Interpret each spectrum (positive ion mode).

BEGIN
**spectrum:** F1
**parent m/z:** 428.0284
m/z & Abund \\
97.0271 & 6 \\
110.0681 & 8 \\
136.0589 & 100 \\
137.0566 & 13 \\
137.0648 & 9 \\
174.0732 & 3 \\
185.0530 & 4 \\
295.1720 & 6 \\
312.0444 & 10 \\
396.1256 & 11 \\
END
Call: Tentative composition C10H15N5O10PS+. Elutes at 254 s. CE 15.
Peak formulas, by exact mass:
- 136.0589 C4H10NO4+
- 97.0271 C5H5O2+
Possible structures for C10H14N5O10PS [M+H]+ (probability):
- Adenosine 5'-phosphosulfate, Nc1ncnc2c1ncn2C1OC(COP(=O)(O)OS(=O)(=O)O)C(O)C1O: 0.32
- Nc1ncnc2c1ncn2C1OC(COS(=O)(=O)OP(=O)(O)O)C(O)C1O: 0.10
- other: 0.58

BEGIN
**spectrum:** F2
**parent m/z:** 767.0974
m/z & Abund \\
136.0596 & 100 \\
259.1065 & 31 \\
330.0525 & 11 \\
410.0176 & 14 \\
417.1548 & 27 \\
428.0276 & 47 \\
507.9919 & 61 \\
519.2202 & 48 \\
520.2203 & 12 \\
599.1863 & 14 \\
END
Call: Reads as multiply charged ion. Another ion of the same compound would help confirm this. Elutes at 254 s. CE 15.

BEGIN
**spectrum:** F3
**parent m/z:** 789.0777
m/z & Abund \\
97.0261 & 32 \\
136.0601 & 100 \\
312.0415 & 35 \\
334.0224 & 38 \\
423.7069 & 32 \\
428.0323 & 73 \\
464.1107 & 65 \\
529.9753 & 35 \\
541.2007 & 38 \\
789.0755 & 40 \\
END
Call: Reads as multiply charged ion. Another ion of the same compound would help confirm this. Elutes at 255 s. CE 15.

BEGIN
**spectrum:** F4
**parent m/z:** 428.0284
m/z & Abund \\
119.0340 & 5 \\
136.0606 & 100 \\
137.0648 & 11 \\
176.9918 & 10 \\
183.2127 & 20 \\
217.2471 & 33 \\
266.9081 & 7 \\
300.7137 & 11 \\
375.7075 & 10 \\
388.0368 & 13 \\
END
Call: Tentative composition C10H15N5O10PS+. Elutes at 255 s. CE 15.
Peak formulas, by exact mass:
- 266.9081 C4N2O8PS+
Possible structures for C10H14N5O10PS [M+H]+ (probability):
- Adenosine 5'-phosphosulfate, Nc1ncnc2c1ncn2C1OC(COP(=O)(O)OS(=O)(=O)O)C(O)C1O: 0.46
- other: 0.54

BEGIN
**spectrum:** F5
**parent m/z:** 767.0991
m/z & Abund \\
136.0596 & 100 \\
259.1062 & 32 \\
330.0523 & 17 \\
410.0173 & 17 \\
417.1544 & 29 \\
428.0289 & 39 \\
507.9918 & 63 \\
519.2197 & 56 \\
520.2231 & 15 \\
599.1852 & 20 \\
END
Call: Reads as multiply charged ion. Another ion of the same compound would help confirm this. Elutes at 255 s. CE 15.

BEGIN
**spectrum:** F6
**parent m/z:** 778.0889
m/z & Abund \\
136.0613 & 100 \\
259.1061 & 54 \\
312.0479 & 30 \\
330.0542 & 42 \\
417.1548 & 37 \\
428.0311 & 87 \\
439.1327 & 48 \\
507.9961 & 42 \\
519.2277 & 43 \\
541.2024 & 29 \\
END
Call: Reads as multiply charged ion. Another ion of the same compound would help confirm this. Elutes at 256 s. CE 15.

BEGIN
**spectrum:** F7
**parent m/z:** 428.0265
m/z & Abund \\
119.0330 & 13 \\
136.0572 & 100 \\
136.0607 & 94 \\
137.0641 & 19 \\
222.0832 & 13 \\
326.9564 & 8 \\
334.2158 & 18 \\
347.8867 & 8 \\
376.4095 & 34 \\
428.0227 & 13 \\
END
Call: Likely formula C10H14N5O10PS ([M+H]+, ion C10H15N5O10PS+). Likely class: Purine nucleotides. A better scan would help confirm this. Elutes at 256 s. CE 15.
Peak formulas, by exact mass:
- 428.0227 precursor
- 222.0832 C5H12N5O5+
Possible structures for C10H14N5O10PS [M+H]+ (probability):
- Adenosine 5'-phosphosulfate, Nc1ncnc2c1ncn2C1OC(COP(=O)(O)OS(=O)(=O)O)C(O)C1O: 0.20
- other: 0.80

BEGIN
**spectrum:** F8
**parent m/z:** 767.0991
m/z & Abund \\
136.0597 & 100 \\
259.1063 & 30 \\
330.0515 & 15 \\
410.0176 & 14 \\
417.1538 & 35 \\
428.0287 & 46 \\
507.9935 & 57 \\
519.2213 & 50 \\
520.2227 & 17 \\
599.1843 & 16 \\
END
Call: Reads as multiply charged ion. Another ion of the same compound would help confirm this. Elutes at 256 s. CE 15.

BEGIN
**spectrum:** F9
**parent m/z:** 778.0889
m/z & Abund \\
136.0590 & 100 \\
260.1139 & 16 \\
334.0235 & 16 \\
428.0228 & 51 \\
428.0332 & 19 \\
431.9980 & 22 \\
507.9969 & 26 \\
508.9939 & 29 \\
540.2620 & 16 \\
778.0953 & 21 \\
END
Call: Reads as multiply charged ion. Another ion of the same compound would help confirm this. Elutes at 256 s. CE 15.

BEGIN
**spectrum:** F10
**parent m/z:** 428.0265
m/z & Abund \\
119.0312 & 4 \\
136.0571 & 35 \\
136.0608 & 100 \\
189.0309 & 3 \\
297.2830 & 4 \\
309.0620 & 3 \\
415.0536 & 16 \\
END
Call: Likely formula C10H14N5O10PS ([M+H]+, ion C10H15N5O10PS+). Likely class: Purine nucleotides. A better scan would help confirm this. Elutes at 257 s. CE 15.
Possible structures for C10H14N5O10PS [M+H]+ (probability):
- Adenosine 5'-phosphosulfate, Nc1ncnc2c1ncn2C1OC(COP(=O)(O)OS(=O)(=O)O)C(O)C1O: 0.20
- other: 0.80

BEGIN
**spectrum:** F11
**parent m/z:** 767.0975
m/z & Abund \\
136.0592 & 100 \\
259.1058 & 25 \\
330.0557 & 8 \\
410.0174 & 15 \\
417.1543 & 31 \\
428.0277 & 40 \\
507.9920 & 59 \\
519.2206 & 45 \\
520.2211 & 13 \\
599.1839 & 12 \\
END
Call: Reads as multiply charged ion. Another ion of the same compound would help confirm this. Elutes at 257 s. CE 15.

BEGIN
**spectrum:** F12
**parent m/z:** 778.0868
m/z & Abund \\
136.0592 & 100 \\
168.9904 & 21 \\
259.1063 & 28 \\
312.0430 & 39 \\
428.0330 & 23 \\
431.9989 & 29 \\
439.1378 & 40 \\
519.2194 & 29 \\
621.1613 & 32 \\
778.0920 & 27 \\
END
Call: Reads as multiply charged ion. Another ion of the same compound would help confirm this. Elutes at 257 s. CE 15.

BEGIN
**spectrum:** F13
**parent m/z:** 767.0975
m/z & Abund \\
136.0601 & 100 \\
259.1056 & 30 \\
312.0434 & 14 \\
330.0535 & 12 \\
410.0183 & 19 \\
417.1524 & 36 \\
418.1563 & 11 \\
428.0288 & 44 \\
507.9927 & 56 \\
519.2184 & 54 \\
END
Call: Reads as multiply charged ion. Another ion of the same compound would help confirm this. Elutes at 258 s. CE 15.

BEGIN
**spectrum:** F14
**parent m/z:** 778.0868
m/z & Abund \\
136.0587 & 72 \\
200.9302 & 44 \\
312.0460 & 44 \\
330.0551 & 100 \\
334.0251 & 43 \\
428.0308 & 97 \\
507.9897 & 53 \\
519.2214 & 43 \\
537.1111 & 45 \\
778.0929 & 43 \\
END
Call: Reads as multiply charged ion. Another ion of the same compound would help confirm this. Elutes at 258 s. CE 15.

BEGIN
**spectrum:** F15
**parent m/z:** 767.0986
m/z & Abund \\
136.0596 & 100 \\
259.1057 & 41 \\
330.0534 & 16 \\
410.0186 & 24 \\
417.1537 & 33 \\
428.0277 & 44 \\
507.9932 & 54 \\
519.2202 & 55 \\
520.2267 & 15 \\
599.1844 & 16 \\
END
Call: Reads as multiply charged ion. Another ion of the same compound would help confirm this. Elutes at 258 s. CE 15.

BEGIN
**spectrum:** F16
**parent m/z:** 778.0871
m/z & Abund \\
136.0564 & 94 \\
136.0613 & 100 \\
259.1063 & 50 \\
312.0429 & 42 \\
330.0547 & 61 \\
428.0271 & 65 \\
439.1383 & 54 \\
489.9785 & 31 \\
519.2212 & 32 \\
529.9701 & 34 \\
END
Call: Reads as multiply charged ion. Another ion of the same compound would help confirm this. Elutes at 258 s. CE 15.

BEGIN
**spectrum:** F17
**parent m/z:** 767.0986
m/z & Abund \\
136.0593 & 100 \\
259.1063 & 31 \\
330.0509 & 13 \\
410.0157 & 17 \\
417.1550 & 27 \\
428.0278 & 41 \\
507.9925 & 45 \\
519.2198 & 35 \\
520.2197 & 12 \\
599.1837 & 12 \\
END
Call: Reads as multiply charged ion. Another ion of the same compound would help confirm this. Elutes at 259 s. CE 15.

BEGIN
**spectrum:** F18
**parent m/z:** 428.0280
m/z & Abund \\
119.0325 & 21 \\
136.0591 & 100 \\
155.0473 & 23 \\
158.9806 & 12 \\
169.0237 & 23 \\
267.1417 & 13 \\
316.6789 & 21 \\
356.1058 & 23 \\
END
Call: Tentative composition C10H15N5O10PS+. Elutes at 260 s. CE 15.
Peak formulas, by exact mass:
- 136.0591 C4H10NO4+
- 119.0325 C4H7O4+
Possible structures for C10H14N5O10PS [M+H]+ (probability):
- Adenosine 5'-phosphosulfate, Nc1ncnc2c1ncn2C1OC(COP(=O)(O)OS(=O)(=O)O)C(O)C1O: 0.41
- other: 0.59

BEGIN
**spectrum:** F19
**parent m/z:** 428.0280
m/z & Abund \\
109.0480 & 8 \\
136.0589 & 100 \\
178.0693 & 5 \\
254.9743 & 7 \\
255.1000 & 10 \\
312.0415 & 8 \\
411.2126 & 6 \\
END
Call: Likely formula C10H14N5O10PS ([M+H]+, ion C10H15N5O10PS+). Elutes at 260 s. CE 15.
Peak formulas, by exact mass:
- 136.0589 C4H10NO4+
- 109.0480 C3H9O4+
Possible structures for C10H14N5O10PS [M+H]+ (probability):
- Adenosine 5'-phosphosulfate, Nc1ncnc2c1ncn2C1OC(COP(=O)(O)OS(=O)(=O)O)C(O)C1O: 0.41
- Nc1ncnc2c1ncn2C1OC(COS(=O)(=O)OP(=O)(O)O)C(O)C1O: 0.08
- other: 0.51

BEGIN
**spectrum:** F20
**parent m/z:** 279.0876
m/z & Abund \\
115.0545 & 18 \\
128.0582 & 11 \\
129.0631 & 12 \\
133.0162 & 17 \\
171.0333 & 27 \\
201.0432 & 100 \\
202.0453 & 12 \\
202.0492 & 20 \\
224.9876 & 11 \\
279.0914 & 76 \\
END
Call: Formula candidates: C12H12FN4O3+ (85% of fragment height). Elutes at 268 s. CE 15.

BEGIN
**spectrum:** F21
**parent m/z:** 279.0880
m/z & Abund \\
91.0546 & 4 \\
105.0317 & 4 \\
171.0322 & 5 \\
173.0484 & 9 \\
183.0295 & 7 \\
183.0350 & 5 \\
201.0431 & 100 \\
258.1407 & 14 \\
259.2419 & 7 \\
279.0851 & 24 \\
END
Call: Formula candidates: C12H12FN4O3+ (78% of fragment height). Losses from the precursor: C6H6 to 201.0431. Elutes at 269 s. CE 15.

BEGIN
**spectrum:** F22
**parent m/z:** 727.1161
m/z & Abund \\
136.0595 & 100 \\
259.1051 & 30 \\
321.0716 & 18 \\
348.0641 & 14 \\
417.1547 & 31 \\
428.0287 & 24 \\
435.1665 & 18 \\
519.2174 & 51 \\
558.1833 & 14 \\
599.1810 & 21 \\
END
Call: Reads as multiply charged ion. Another ion of the same compound would help confirm this. Elutes at 269 s. CE 15.

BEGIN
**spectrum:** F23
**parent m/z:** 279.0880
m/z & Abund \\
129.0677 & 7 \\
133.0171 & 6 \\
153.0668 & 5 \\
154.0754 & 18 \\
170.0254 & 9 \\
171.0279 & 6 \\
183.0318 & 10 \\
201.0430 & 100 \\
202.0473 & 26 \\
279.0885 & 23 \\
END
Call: Formula candidates: C12H12FN4O3+ (86% of fragment height). Losses from the precursor: C6H6 to 201.0430. Elutes at 270 s. CE 15.

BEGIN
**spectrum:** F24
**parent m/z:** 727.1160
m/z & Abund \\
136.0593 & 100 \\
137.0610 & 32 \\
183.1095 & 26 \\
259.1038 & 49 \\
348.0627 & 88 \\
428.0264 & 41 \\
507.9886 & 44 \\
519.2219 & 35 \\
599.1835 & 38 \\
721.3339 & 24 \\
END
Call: Reads as multiply charged ion. Another ion of the same compound would help confirm this. Elutes at 270 s. CE 15.

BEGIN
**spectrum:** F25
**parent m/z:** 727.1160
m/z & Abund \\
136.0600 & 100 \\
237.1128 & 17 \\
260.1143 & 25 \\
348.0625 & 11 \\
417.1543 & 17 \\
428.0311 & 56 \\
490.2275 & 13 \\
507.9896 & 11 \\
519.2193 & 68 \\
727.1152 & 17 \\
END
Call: Reads as multiply charged ion. Another ion of the same compound would help confirm this. Elutes at 271 s. CE 15.

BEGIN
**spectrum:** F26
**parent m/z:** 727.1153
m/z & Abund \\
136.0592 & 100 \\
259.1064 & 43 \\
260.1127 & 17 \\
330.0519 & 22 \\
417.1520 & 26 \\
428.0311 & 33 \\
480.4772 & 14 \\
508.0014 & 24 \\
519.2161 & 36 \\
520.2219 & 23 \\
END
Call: Reads as multiply charged ion. Another ion of the same compound would help confirm this. Elutes at 272 s. CE 15.

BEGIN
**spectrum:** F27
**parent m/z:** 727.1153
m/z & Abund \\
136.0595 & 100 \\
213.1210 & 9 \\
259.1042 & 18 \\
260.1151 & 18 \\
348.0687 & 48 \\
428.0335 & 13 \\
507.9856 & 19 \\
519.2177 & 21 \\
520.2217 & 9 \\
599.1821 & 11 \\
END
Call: Reads as multiply charged ion. Another ion of the same compound would help confirm this. Elutes at 272 s. CE 15.

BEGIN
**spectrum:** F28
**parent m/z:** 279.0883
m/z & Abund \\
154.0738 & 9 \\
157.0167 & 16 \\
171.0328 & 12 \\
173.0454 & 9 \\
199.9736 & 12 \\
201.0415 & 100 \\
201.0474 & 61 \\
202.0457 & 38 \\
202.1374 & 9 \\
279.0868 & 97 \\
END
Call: Formula candidates: C12H12FN4O3+ (82% of fragment height). Losses from the precursor: C6H6 to 201.0415. Elutes at 274 s. CE 15.

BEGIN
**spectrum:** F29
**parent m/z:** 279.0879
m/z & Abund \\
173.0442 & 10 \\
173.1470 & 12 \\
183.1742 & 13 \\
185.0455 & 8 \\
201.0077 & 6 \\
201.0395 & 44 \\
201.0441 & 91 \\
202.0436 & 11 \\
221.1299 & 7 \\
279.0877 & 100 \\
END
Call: Formula candidates: C12H12FN4O3+ (75% of fragment height). Losses from the precursor: C6H6 to 201.0395. Elutes at 282 s. CE 15.

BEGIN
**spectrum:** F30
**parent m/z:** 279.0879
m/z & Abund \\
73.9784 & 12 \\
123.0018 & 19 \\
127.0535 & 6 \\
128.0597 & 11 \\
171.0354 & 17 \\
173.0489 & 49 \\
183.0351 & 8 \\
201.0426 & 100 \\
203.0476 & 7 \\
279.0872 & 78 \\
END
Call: Probably not a sample metabolite as such: iron adduct ion, FeC14H23S+. Elutes at 283 s. CE 15.

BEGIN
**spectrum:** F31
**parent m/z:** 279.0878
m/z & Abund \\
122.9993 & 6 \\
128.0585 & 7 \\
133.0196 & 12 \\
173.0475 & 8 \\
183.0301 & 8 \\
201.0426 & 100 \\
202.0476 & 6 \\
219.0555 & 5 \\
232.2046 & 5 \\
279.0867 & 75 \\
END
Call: Formula candidates: C12H12FN4O3+ (88% of fragment height). Losses from the precursor: C6H6 to 201.0426. Elutes at 294 s. CE 15.

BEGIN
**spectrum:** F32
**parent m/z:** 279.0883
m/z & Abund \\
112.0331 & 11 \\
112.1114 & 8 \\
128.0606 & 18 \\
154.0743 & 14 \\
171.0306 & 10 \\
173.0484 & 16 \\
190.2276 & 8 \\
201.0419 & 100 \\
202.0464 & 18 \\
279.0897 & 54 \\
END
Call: Losses from the precursor: C6H6 to 201.0419. Elutes at 297 s. CE 15.

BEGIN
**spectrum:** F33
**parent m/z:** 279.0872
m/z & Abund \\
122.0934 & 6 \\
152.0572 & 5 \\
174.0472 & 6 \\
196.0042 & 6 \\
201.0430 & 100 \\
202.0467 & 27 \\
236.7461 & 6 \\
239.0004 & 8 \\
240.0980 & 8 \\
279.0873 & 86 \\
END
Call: Formula candidates: C12H12FN4O3+ (72% of fragment height). Elutes at 300 s. CE 15.

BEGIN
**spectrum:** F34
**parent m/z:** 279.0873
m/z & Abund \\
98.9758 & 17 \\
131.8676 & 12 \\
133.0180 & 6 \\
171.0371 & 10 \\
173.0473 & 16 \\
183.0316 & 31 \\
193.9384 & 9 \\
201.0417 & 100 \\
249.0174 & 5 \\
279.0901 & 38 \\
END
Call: Probably not a sample metabolite as such: iron adduct ion, FeC14H23S+. Elutes at 303 s. CE 15.

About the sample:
Instrument: Waters SYNAPT G2-S
